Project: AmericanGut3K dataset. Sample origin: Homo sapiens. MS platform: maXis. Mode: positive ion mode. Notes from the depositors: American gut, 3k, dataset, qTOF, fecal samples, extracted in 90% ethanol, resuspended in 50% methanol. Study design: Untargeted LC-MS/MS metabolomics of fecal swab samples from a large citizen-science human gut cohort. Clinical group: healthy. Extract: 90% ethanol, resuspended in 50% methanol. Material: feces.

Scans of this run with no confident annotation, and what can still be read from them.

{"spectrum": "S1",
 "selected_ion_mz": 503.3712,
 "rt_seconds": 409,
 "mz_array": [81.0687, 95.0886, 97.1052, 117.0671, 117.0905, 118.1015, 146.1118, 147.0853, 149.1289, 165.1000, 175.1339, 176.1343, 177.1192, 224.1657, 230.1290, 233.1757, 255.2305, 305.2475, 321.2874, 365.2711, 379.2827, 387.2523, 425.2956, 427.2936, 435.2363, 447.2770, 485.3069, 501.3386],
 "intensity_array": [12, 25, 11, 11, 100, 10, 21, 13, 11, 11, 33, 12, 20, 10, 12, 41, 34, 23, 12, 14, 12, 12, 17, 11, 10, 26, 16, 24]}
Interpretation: Tentative composition C31H51O5+. A better scan would help confirm this.

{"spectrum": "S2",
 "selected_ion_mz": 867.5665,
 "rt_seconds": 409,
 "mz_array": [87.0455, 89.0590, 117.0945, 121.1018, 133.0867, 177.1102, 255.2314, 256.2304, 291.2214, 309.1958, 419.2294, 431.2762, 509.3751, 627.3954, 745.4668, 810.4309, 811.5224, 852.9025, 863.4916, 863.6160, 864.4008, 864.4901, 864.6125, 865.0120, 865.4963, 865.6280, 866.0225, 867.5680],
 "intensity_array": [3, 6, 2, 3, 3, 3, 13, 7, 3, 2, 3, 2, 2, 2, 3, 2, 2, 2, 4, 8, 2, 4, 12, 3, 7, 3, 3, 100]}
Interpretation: Tentative composition C42H84NaO16+. Another ion of the same compound would help confirm this.

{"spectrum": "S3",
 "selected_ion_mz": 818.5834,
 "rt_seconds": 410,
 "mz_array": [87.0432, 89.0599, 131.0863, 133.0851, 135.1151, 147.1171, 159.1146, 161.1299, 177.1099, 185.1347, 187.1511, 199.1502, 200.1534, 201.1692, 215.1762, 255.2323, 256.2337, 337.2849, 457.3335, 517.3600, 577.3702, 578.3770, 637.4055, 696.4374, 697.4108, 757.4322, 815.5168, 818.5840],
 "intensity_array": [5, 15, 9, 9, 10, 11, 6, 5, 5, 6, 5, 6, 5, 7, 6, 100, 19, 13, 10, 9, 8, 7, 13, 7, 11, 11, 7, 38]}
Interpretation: [M+NH4]+ of C40H80O15; a weak lead is CCCCCCCCCCCCCC(=O)OCCOCCOCCOCCOCCOCCOCCOCCOCCOCCOCCOCCOCCO or something close to it.
Annotated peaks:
- m/z 818.5840 C40H84NO15+ precursor
- m/z 255.2323 C16H31O2+
- m/z 147.1171 C11H15+
- m/z 131.0863 C10H11+
- m/z 89.0599 C4H9O2+
- m/z 87.0432 C4H7O2+
Candidates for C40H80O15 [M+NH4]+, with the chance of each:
- 0.62 CCCCCCCCCCCCCC(=O)OCCOCCOCCOCCOCCOCCOCCOCCOCCOCCOCCOCCOCCO
- 0.38 none of these

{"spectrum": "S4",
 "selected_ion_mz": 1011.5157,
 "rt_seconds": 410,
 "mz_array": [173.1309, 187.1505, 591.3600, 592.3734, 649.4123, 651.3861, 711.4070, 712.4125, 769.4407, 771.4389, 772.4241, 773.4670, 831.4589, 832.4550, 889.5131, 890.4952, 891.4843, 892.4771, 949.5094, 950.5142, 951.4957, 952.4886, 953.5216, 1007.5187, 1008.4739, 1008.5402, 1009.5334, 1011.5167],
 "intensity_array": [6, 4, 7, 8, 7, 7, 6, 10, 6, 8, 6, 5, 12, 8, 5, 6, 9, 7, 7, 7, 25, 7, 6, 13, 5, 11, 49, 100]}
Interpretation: Tentative composition C49H80NaO20+. A better scan would help confirm this.
Annotated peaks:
- m/z 1011.5167 C49H80NaO20+ precursor
- m/z 950.5142 C48H79NaO17+•
- m/z 949.5094 C48H78NaO17+ loss of CH2O3
- m/z 832.4550 C43H69NaO14+•
- m/z 771.4389 C36H67O17+
- m/z 769.4407 C33H69O19+
- m/z 712.4125 C39H61NaO10+•
- m/z 711.4070 C39H60NaO10+
- m/z 651.3861 C37H56NaO8+
- m/z 592.3734 C35H53NaO6+•
- m/z 591.3600 C26H55O14+

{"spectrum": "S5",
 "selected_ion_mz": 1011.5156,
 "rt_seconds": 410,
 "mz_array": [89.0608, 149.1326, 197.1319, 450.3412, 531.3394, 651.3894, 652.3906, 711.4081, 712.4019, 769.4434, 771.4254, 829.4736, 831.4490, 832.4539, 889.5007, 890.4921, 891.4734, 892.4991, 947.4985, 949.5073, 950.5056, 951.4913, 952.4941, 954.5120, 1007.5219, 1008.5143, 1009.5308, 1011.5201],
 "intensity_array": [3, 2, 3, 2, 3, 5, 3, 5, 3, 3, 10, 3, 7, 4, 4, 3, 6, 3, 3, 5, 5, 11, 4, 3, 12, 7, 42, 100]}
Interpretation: Neutral losses: C2H4O2 to 951.4913, C6H12O6 to 831.4490. Small ions: 149.1326 C11H17+.

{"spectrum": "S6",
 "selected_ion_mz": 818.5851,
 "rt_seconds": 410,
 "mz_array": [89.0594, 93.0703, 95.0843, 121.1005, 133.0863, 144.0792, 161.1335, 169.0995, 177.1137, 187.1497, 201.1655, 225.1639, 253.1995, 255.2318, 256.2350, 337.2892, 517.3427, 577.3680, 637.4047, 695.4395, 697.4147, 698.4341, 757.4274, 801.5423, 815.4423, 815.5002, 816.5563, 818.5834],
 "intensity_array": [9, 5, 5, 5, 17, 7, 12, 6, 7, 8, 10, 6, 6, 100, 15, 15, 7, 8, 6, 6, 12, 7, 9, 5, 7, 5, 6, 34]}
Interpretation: [M+NH4]+ of C40H80O15; a weak lead is CCCCCCCCCCCCCC(=O)OCCOCCOCCOCCOCCOCCOCCOCCOCCOCCOCCOCCOCCO or something close to it. A better scan would help confirm this.
Annotated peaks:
- m/z 818.5834 C40H84NO15+ precursor
- m/z 337.2892 C25H37+
- m/z 255.2318 C16H31O2+
- m/z 225.1639 C17H21+
- m/z 121.1005 C9H13+
- m/z 95.0843 C7H11+
- m/z 93.0703 C7H9+
- m/z 89.0594 C4H9O2+
Candidates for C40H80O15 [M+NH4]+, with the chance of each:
- 0.64 CCCCCCCCCCCCCC(=O)OCCOCCOCCOCCOCCOCCOCCOCCOCCOCCOCCOCCOCCO
- 0.36 none of these

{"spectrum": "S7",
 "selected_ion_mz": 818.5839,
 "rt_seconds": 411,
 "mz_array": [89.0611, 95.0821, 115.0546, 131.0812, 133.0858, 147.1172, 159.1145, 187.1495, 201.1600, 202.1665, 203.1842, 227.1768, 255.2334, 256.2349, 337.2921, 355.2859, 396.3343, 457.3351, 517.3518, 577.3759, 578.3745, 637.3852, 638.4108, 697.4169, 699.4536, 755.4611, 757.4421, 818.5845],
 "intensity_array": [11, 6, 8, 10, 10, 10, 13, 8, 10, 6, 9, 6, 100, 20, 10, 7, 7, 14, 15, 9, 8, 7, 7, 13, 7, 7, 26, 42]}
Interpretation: Tentative composition C40H84NO15+. A better scan would help confirm this.

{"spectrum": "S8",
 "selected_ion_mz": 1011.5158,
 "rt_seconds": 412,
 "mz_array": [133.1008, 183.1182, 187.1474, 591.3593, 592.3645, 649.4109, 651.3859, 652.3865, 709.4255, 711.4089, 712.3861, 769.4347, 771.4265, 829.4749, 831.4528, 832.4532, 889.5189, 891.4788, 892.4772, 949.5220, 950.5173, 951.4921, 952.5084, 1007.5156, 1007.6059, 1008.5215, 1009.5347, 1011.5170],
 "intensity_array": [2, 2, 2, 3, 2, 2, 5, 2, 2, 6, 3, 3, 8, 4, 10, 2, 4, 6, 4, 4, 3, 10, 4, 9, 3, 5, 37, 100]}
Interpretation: Tentative composition C49H80NaO20+. A better scan would help confirm this.

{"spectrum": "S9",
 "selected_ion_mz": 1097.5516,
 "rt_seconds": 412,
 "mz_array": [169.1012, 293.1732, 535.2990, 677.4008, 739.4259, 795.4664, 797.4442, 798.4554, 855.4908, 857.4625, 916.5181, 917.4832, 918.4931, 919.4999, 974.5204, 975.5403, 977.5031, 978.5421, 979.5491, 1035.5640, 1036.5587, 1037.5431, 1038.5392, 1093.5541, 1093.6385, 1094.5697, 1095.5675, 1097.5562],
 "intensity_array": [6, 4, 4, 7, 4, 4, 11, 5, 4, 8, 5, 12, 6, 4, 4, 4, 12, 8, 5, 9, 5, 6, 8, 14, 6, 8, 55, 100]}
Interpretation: Tentative composition C53H86NaO22+. A better scan would help confirm this.

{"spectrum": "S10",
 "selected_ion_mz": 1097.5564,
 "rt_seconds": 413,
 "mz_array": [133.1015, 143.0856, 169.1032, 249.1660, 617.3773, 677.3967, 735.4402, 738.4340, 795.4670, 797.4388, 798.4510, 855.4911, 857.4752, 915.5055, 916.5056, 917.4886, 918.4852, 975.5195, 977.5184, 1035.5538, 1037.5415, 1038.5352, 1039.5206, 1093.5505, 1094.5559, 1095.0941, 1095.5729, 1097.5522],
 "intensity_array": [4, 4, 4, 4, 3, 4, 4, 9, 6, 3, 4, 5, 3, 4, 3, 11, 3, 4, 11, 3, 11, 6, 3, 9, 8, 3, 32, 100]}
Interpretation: Tentative composition C53H86NaO22+. A better scan would help confirm this.

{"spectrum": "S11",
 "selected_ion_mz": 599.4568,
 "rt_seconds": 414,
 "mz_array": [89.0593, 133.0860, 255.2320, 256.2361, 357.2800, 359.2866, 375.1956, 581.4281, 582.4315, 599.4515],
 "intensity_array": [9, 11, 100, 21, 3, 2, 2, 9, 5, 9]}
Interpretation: Small ions: 89.0593 C4H9O2+.

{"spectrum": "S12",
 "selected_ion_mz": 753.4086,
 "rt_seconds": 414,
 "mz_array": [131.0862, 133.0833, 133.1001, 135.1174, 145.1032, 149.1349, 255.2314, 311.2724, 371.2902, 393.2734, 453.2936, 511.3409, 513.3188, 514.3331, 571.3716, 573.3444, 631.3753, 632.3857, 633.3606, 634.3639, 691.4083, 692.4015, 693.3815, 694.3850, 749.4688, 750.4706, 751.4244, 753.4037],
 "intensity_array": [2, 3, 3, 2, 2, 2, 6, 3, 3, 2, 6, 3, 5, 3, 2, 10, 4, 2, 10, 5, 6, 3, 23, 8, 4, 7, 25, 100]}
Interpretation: Neutral losses: C6H12O6 to 573.3444. Small ions: 135.1174 C10H15+, 131.0862 C10H11+.

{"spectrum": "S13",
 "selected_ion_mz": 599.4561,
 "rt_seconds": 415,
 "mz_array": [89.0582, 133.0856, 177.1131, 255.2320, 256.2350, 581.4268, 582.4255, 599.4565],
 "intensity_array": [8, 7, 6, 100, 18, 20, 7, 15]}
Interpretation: Tentative composition C40H59N2O2+. The call may need more than this one scan.
Annotated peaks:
- m/z 599.4565 C40H59N2O2+ precursor
- m/z 582.4255 C40H56NO2+ loss of NH3
- m/z 255.2320 C16H31O2+
Candidates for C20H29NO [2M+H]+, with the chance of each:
- 0.30 2-Undecyl-4(1H)-quinolinone, CCCCCCCCCCCc1cc(=O)c2ccccc2[nH]1
- 0.70 none of these

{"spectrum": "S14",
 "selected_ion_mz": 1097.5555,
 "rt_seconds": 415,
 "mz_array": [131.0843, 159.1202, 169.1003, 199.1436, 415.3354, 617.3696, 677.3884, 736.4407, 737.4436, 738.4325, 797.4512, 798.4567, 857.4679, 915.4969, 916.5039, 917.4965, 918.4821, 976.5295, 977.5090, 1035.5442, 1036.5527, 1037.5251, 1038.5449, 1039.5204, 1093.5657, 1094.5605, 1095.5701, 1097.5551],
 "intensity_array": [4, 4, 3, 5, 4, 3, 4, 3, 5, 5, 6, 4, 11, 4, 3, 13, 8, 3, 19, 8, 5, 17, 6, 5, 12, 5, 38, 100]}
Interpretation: Tentative composition C53H86NaO22+. A better scan would help confirm this.
Annotated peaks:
- m/z 1097.5551 C53H86NaO22+ precursor
- m/z 1037.5251 C51H82NaO20+ loss of C2H4O2
- m/z 1036.5527 C52H85NaO19+•
- m/z 1035.5442 C52H84NaO19+ loss of CH2O3
- m/z 915.4969 C46H75O18+ loss of C7H11NaO4
- m/z 415.3354 C31H43+
- m/z 169.1003 C13H13+
- m/z 131.0843 C10H11+

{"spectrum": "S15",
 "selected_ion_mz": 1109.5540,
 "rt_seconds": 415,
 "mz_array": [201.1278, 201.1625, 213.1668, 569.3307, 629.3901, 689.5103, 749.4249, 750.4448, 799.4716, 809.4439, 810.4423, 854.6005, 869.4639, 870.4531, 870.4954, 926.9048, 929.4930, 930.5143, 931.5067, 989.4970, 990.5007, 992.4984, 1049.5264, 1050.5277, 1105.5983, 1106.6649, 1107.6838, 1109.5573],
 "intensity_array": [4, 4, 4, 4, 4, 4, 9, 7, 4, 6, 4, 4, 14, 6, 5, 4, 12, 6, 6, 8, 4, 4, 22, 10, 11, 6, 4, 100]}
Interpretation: Neutral losses: C2H4O2 to 1049.5264, C6H12O6 to 929.4930.

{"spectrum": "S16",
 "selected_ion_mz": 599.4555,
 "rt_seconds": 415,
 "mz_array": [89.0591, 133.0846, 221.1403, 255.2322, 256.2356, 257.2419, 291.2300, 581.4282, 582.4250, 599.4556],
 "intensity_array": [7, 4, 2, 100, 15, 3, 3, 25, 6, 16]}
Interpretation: Tentative composition C40H59N2O2+. The call may need more than this one scan.
Annotated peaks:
- m/z 599.4556 C40H59N2O2+ precursor
- m/z 255.2322 C16H31O2+
Candidates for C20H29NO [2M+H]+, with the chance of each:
- 0.28 2-Undecyl-4(1H)-quinolinone, CCCCCCCCCCCc1cc(=O)c2ccccc2[nH]1
- 0.72 none of these

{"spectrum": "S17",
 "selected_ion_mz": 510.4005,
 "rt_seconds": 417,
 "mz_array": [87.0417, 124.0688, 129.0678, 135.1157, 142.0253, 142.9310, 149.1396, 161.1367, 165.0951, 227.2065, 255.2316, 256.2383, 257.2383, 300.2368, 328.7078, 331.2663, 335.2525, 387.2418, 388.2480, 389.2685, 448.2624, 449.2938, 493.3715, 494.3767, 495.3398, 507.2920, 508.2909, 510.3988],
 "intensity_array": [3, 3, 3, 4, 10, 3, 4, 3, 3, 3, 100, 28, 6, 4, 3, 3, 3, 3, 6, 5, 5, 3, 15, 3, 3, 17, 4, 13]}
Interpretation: Neutral losses: NH3 to 493.3715.

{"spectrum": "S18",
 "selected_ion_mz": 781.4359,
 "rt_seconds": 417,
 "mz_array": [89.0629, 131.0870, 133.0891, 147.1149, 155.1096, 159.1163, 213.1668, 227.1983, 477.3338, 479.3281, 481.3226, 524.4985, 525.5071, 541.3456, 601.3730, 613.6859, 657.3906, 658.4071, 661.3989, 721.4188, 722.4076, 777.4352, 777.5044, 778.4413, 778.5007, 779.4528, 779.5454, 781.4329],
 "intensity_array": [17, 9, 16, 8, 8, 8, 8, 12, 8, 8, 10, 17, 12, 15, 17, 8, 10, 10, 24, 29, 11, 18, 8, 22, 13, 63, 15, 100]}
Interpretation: Tentative composition C39H66NaO14+. A better scan would help confirm this.

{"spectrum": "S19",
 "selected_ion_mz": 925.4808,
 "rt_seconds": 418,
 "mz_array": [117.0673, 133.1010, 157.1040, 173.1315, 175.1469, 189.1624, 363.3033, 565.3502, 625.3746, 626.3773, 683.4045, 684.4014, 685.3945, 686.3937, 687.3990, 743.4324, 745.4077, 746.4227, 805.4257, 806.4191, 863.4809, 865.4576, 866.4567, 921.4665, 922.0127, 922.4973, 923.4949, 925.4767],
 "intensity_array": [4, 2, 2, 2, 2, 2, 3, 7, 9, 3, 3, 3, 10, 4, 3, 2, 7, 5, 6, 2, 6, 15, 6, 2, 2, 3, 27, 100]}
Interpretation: Tentative composition C45H74NaO18+. A better scan would help confirm this.
Annotated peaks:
- m/z 925.4767 C45H74NaO18+ precursor
- m/z 866.4567 C43H71NaO16+•
- m/z 746.4227 C39H63NaO12+•
- m/z 745.4077 C39H62NaO12+ loss of C6H12O6
- m/z 565.3502 C33H50NaO6+
- m/z 189.1624 C14H21+
- m/z 175.1469 C13H19+
- m/z 173.1315 C13H17+
